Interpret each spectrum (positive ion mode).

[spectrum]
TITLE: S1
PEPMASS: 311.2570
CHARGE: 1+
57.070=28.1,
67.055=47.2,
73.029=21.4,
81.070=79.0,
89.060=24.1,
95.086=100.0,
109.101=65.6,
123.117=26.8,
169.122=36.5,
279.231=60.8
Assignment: Probably FA 18:2;O methyl ester, C19H34O3, as [M+H]+. Confidence 0.77. Elutes at 5.3 min.
Peak formulas, by exact mass: 57.070 C4H9+; 67.055 C5H7+; 73.029 C3H5O2+; 81.070 C6H9+; 95.086 C7H11+; 109.101 C8H13+; 123.117 C9H15+; 169.122 C10H17O2+; 279.231 C18H31O2+ (CH4O lost)

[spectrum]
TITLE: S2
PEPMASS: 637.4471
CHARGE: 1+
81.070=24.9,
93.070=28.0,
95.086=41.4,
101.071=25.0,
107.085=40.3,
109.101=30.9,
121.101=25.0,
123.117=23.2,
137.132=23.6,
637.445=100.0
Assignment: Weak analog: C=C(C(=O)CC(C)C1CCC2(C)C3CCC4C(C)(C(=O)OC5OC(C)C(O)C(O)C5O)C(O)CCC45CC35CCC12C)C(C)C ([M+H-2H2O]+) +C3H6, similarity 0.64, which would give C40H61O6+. Formula candidates: C40H61O6+ 0.36. Small ions: 137.132 C10H17+, 123.117 C9H15+, 121.101 C9H13+, 109.101 C8H13+, 107.085 C8H11+, 101.071 C4H9N2O+, 95.086 C7H11+, 93.070 C7H9+, 81.070 C6H9+. Elutes at 5.3 min.

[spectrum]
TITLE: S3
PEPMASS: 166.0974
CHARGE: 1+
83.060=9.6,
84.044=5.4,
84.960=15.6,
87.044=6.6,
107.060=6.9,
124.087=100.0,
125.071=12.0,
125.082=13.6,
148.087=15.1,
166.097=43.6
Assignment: Likely formula C8H11N3O ([M+H]+, ion C8H12N3O+). Confidence 0.87. Elutes at 5.4 min.
Possible structures for C8H11N3O [M+H]+ (probability): N-(2,5-dimethylpyrimidin-4-yl)acetamide, CC(=O)Nc1nc(C)ncc1C (in silico) 9%; CC(=O)Nc1cnc(C)nc1C (in silico) 4%; CC(=O)Nc1nc(C)cnc1C (in silico) 4%; something else 83%
Peak formulas, by exact mass: 83.060 C4H7N2+ (C4H5NO lost); 84.044 C4H6NO+ (C4H6N2 lost); 107.060 C6H7N2+ (C2H5NO lost); 124.087 C6H10N3+ (C2H2O lost); 125.071 C6H9N2O+ (C2H3N lost); 148.087 C8H10N3+ (H2O lost); 166.097 C8H12N3O+ (precursor)

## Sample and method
Source given for the study: environmental samples
MS platform: Q Exactive
Preparation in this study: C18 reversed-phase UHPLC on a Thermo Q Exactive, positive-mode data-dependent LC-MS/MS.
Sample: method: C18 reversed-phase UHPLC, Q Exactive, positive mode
Data set: EMP 500 Metabolomics
